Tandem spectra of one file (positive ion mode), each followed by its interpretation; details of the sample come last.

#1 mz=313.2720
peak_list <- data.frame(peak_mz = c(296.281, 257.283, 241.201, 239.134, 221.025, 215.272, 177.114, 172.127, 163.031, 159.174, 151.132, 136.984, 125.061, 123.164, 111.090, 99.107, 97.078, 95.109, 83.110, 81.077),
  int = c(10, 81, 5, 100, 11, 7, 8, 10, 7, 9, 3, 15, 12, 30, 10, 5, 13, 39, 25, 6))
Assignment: The ion is C19H37O3+. This scan alone may not settle the call. Retention 3409 s.

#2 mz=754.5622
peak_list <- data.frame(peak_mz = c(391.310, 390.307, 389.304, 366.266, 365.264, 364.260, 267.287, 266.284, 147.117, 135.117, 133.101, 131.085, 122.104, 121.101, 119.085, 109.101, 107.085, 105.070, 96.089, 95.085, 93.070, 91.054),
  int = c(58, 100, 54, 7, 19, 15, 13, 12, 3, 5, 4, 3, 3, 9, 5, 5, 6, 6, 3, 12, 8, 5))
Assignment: Small ions: 135.117 C10H15+, 121.101 C9H13+, 119.085 C9H11+, 107.085 C8H11+, 105.070 C8H9+, 95.085 C7H11+, 93.070 C7H9+, 91.054 C7H7+. Retention 3417 s.

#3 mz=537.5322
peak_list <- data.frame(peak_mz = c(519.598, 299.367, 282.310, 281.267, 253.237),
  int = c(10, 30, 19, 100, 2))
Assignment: The ion is C34H69N2O2+. This scan alone may not settle the call. Some main peaks are unassigned, so the spectrum may be mixed. Retention 3428 s.

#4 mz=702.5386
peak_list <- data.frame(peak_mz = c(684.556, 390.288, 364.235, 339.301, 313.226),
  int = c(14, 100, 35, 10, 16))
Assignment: The ion is C39H77NO7P+. Likely class: Glycerophospholipids. This scan alone may not settle the call. Retention 3429 s.

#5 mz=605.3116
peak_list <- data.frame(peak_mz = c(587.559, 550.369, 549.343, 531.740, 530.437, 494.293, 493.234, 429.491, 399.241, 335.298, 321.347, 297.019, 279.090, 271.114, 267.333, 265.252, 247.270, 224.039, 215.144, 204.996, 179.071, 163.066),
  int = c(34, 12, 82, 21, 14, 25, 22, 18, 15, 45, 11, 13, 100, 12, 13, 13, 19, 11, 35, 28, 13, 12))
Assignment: The ion is C33H51O6P2+. This scan alone may not settle the call. Retention 3439 s.

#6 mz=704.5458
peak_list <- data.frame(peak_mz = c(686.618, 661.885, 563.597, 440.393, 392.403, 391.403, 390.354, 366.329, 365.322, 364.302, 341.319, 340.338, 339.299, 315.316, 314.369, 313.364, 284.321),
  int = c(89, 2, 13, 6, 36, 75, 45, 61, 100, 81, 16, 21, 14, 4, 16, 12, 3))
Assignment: Tentative composition C39H77NO7P+. The selected precursor is its M+2 isotope peak. Retention 3441 s.

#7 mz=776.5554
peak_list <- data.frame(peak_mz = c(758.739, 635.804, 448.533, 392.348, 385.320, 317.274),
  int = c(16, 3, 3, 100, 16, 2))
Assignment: Tentative composition C45H79NO7P+. This scan alone may not settle the call. Retention 3452 s.

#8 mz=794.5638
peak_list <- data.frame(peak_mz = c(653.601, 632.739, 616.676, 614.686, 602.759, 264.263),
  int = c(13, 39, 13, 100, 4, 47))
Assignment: Tentative composition C45H81NO8P+. This scan alone may not settle the call. Some main peaks are unassigned, so the spectrum may be mixed. Retention 3458 s.

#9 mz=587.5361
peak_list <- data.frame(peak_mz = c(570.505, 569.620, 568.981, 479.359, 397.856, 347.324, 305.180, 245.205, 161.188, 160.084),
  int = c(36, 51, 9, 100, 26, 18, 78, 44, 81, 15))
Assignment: Tentative composition C39H71O3+. This scan alone may not settle the call. Some main peaks are unassigned, so the spectrum may be mixed. Retention 3463 s.

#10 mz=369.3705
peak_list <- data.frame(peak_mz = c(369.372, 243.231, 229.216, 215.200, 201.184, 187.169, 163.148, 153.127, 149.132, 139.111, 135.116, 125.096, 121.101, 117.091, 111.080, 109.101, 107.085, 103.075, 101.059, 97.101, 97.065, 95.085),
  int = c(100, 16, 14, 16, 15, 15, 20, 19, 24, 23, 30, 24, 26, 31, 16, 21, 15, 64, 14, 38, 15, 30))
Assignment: Tentative composition C24H49O2+. Likely class: Fatty Acyls. Retention 3465 s.
Peak formulas, by exact mass: 95.085 C7H11+; 97.065 C6H9O+; 97.101 C7H13+; 101.059 C5H9O2+; 103.075 C5H11O2+; 107.085 C8H11+; 109.101 C8H13+; 111.080 C7H11O+; 117.091 C6H13O2+; 121.101 C9H13+; 125.096 C8H13O+; 135.116 C10H15+; 139.111 C9H15O+; 149.132 C11H17+; 153.127 C10H17O+; 163.148 C12H19+; 187.169 C11H23O2+; 201.184 C12H25O2+; 215.200 C13H27O2+; 229.216 C14H29O2+; 243.231 C15H31O2+; 369.372 C24H49O2+ precursor

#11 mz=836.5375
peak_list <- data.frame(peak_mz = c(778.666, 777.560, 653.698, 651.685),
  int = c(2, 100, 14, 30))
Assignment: Tentative composition C46H79NO10P+. This scan alone may not settle the call. Some main peaks are unassigned, so the spectrum may be mixed. Retention 3467 s.

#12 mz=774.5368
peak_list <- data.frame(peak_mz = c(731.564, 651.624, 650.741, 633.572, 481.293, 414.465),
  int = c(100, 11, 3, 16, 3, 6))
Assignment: Tentative composition C43H78NNaO7P+. This scan alone may not settle the call. Retention 3472 s.

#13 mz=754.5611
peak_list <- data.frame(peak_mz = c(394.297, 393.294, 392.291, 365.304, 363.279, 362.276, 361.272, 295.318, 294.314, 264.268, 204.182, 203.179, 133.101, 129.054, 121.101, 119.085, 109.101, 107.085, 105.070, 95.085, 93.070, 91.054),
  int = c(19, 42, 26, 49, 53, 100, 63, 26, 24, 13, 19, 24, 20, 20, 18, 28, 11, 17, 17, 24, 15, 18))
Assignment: Small ions: 133.101 C10H13+, 129.054 C6H9O3+, 121.101 C9H13+, 119.085 C9H11+, 109.101 C8H13+, 107.085 C8H11+, 105.070 C8H9+, 95.085 C7H11+, 93.070 C7H9+, 91.054 C7H7+. Often a marker: 91.054 (benzyl or tropylium); isomers are possible. Retention 3479 s.

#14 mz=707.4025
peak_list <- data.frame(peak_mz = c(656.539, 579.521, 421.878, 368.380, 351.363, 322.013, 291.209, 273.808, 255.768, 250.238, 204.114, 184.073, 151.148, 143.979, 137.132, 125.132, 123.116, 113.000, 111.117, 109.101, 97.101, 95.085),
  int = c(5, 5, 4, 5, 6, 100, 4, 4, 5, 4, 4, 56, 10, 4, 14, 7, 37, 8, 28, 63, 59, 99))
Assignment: Tentative formulas, best first: C44H55N2O6+ (82% of fragment height). Small ions: 151.148 C11H19+, 137.132 C10H17+, 125.132 C9H17+, 123.116 C9H15+, 111.117 C8H15+, 109.101 C8H13+, 97.101 C7H13+, 95.085 C7H11+. Retention 3484 s.

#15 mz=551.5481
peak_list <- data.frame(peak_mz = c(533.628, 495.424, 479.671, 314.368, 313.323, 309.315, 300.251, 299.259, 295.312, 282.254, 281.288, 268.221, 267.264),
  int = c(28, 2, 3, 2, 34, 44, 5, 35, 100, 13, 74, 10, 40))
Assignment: Tentative composition C35H71N2O2+. Retention 3486 s.

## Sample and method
Source: Mus musculus
MS platform: LTQ Orbitrap Velos
Extract: MPLEx chloroform/methanol, lipid phase
Time: 6 days
Strain: C57BL/6J
Material: brain cortex
Treatment: wild-type West Nile virus
Method: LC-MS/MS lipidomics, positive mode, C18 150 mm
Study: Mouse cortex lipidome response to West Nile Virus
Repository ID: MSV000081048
